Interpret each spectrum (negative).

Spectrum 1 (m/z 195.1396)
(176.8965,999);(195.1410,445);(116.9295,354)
The ion is C12H19O2-. This scan alone may not settle the call. Much of the strong signal is not assigned to this ion. It comes off at 6.1 min.

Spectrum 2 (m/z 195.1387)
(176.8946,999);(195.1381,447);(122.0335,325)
The ion is C12H19O2-. This scan alone may not settle the call. Much of the strong signal is not assigned to this ion. It comes off at 6.1 min.

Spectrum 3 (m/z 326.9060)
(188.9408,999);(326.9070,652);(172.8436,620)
Likely inorganic or metal-containing ion. This scan alone may not settle the call. (p = 0.78). It comes off at 6.2 min.

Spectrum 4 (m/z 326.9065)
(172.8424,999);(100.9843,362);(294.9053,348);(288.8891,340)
Likely inorganic or metal-containing ion. This scan alone may not settle the call. (p = 0.78). It comes off at 6.2 min.

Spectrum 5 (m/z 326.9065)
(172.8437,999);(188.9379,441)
Likely inorganic or metal-containing ion. This scan alone may not settle the call. (p = 0.78). It comes off at 6.3 min.

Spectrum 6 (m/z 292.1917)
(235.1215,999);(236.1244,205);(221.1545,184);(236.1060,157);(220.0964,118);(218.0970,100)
Ranked ion formulas (unconfirmed): C17H26NO3- (49% of fragment height). If right, neutral C17H27NO3, [M-H]-. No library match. It comes off at 6.3 min.

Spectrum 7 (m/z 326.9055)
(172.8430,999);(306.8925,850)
Likely inorganic or metal-containing ion. This scan alone may not settle the call. (p = 0.77). It comes off at 6.3 min.

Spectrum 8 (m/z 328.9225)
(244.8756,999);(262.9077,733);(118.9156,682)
Likely inorganic or metal-containing ion. This scan alone may not settle the call. (p = 0.78). It comes off at 6.5 min.

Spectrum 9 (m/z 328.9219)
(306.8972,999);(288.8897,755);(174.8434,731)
Likely inorganic or metal-containing ion. This scan alone may not settle the call. (p = 0.78). It comes off at 6.6 min.

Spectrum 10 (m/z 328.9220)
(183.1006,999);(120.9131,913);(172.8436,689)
Likely inorganic or metal-containing ion. This scan alone may not settle the call. (p = 0.78). It comes off at 6.6 min.

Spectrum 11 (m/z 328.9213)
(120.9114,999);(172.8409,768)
Likely inorganic or metal-containing ion. This scan alone may not settle the call. (p = 0.78). It comes off at 6.6 min.

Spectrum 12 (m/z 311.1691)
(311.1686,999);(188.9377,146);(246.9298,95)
The ion is C17H27O3S-. This scan alone may not settle the call. It comes off at 6.9 min.

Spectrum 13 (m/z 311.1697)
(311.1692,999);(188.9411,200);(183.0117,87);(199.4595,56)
Ion C17H27O3S-, likely [M-H]- of C17H28O3S; structure open. It comes off at 6.9 min.

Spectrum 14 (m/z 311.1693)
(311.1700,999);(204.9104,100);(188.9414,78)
The ion is C17H27O3S-. This scan alone may not settle the call. It comes off at 6.9 min.

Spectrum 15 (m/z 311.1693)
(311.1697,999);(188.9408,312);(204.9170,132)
The ion is C17H27O3S-. This scan alone may not settle the call. It comes off at 6.9 min.

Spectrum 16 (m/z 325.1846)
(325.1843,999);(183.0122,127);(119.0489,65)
Ion C18H29O3S-, likely [M-H]- of C18H30O3S; structure open. Likely class: Benzene and substituted derivatives. This scan alone may not settle the call. (p = 0.93). It comes off at 7.2 min.
Chance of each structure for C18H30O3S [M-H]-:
  4-dodecan-3-ylbenzenesulfonic acid, CCCCCCCCCC(CC)c1ccc(S(=O)(=O)O)cc1 0.17
  4-dodecan-2-ylbenzenesulfonic acid, CCCCCCCCCCC(C)c1ccc(S(=O)(=O)O)cc1 0.07
  Dodecylbenzenesulfonic acid, CCCCCCCCCCCCc1ccc(S(=O)(=O)O)cc1 0.05
  not listed 0.71

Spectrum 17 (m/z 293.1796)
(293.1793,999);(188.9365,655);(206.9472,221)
The ion is C14H29O4S-. This scan alone may not settle the call. It comes off at 7.2 min.

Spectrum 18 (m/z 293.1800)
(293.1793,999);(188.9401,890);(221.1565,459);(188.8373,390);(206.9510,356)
Ion formula probably C14H29O4S-. Much of the strong signal is not assigned to this ion. It comes off at 7.2 min.

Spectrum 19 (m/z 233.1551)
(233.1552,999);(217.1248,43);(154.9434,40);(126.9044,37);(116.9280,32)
The ion is C15H21O2-. This scan alone may not settle the call. It comes off at 7.9 min.

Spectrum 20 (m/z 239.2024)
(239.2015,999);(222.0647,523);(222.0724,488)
The ion is C15H27O2-. This scan alone may not settle the call. Much of the strong signal is not assigned to this ion. It comes off at 7.9 min.

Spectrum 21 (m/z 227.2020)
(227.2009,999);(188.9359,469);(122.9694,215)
Ion formula probably C14H27O2-. It comes off at 8.0 min.

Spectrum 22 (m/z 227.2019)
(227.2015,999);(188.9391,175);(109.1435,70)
The ion is C14H27O2-. This scan alone may not settle the call. It comes off at 8.0 min.

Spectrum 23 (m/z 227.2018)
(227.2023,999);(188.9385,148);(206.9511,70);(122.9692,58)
The ion is C14H27O2-. It comes off at 8.0 min.

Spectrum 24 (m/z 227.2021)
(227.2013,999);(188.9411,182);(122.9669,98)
Ion formula probably C14H27O2-. It comes off at 8.0 min.

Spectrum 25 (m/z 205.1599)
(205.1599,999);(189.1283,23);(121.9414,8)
Ion C14H21O-, likely [M-H]- of C14H22O; structure open. This scan alone may not settle the call. (p = 0.86). It comes off at 8.3 min.
Chance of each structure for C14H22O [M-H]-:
  2,4-di-tert-Butylphenol, CC(C)(C)c1ccc(O)c(C(C)(C)C)c1 0.39
  2,6-Di-tert-butylphenol, CC(C)(C)c1cccc(C(C)(C)C)c1O 0.22
  2,5-Di-tert-butylphenol, CC(C)(C)c1ccc(C(C)(C)C)c(O)c1 0.13
  not listed 0.26

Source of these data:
Source: Asparagopsis taxiformis
Acquired on: Bruker timsTOF
Preparation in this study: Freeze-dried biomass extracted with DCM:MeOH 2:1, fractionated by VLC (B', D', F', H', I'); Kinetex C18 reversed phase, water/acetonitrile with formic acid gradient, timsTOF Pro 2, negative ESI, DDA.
Sampling year: 2021
Material: gametophyte thalli
Time: Winter
Sample: month: 12
Project: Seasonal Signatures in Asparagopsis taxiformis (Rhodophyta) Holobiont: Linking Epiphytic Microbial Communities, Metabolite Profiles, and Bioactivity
